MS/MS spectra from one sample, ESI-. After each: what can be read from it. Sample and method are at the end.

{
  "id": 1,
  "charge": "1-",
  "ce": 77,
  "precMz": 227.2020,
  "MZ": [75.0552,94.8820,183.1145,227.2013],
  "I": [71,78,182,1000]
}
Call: Composition C14H27O2-; not identified further. Possibly formed in the source. RT 4.1 min.

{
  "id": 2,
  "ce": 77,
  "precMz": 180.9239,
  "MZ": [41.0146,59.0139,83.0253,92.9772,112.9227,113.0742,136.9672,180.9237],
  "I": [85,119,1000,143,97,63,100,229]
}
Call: Unassigned. RT 4.2 min.

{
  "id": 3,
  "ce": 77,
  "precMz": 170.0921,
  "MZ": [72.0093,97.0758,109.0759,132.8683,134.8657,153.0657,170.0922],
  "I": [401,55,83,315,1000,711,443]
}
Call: Losses from the precursor: NH3 to 153.0657. RT 4.1 min.

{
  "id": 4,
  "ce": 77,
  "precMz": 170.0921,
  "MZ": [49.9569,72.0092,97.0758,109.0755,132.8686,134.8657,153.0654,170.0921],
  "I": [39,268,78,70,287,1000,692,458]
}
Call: Losses from the precursor: NH3 to 153.0654. RT 4.1 min.

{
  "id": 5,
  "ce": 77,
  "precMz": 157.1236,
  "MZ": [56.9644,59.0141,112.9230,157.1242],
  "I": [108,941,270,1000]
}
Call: Ion C9H17O2-, likely [M-H]- of C9H18O2; structure open. Estimated probability 0.84. The spectrum may be mixed. RT 4.1 min.
Annotated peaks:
59.0141 C2H3O2- (loss of C7H14)
157.1242 precursor
Ranked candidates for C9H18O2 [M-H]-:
Heptyl acetate, CCCCCCCOC(C)=O, p=0.32
other, p=0.68

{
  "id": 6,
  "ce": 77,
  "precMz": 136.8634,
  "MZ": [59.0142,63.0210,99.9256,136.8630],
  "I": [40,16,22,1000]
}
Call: Likely inorganic or metal-containing ion. This scan alone may not settle the call. Estimated probability 0.78. The spectrum may be mixed. RT 4.1 min.

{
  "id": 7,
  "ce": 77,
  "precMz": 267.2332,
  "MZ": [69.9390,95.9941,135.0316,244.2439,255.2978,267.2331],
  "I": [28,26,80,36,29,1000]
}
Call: Ion formula probably C17H31O2-. RT 4.1 min.

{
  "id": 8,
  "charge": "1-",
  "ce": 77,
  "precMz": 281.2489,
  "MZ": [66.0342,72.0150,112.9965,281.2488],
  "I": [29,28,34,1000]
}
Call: Composition C18H33O2-; not identified further. Possibly formed in the source. RT 4.1 min.

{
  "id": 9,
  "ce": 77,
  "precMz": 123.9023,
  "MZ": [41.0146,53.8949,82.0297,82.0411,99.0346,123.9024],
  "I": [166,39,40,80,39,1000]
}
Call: Unknown. RT 4.1 min.

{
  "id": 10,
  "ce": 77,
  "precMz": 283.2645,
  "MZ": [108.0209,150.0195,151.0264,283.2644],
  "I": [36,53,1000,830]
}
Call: Ion formula probably C18H35O2-. RT 4.1 min.

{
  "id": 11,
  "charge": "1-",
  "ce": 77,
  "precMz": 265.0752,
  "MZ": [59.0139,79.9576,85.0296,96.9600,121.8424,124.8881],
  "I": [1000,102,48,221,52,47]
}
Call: Composition C10H17O6S-; not identified further. This scan alone may not settle the call. Estimated probability 0.93. RT 4.1 min.
Annotated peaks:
59.0139 C2H3O2-
85.0296 C4H5O2- (loss of C6H12O4S)
96.9600 HO4S- (loss of C10H16O2)

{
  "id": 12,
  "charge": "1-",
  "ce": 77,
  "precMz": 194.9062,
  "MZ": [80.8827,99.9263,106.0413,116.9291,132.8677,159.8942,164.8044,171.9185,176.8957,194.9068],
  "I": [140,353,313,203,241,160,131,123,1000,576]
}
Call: Likely inorganic or metal-containing ion. Estimated probability 0.80. RT 4.1 min.

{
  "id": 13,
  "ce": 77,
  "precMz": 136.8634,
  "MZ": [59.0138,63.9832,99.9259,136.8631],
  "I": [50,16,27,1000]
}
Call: Likely inorganic or metal-containing ion. This scan alone may not settle the call. Estimated probability 0.78. The spectrum may be mixed. RT 4.1 min.

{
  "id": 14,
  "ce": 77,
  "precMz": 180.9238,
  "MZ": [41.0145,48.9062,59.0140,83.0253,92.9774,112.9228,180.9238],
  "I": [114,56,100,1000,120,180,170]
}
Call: Not annotated. RT 4.1 min.

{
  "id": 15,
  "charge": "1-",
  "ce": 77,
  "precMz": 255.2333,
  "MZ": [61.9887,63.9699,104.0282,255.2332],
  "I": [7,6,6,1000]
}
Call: Ion formula probably C16H31O2-. Possibly formed in the source. RT 4.1 min.

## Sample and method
Species: Escherichia coli
Acquired on: Thermo Orbitrap Exploris 240
This injection: material: bacterial cell pellet; strain: clinical isolate; dose: 4x MIC; time: 4 h
Study: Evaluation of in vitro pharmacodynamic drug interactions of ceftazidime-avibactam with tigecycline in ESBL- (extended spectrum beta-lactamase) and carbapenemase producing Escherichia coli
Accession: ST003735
